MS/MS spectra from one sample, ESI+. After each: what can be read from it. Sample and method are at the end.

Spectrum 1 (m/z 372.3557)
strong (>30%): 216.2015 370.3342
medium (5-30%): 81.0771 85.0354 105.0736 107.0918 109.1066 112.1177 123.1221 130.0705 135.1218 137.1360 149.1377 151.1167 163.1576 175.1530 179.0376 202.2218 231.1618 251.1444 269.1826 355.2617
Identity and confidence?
Small ions: 163.1576 C6H19N4O+. Elutes at 4.4 min.

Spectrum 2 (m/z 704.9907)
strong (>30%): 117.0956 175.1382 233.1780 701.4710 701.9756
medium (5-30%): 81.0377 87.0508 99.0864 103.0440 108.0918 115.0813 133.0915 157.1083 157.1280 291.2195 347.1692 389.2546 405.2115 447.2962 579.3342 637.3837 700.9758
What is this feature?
Tentative formulas, best first: C19H22BrF3KN4O14+, score 1.00. Top candidate: [M+K]+ of C19H22BrF3N4O14. Elutes at 8.3 min.

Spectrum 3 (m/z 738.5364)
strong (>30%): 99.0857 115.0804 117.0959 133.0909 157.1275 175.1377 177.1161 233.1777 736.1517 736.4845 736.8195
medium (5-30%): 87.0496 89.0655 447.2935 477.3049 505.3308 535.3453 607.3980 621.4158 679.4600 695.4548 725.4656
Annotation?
Mass differences fit C3H9N to 679.4600. Elutes at 9.7 min.

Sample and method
Organism or sample type: Mus musculus
Acquired on: impact
Sample: material: feces; method: LC-MS C18 positive ESI, maXis Impact; time: day 14 post-infection; treatment: uninfected control; infection phase: post; latitude and longitude as deposited: 32.84 N, 117.26 W; health: healthy; extract: 50% methanol
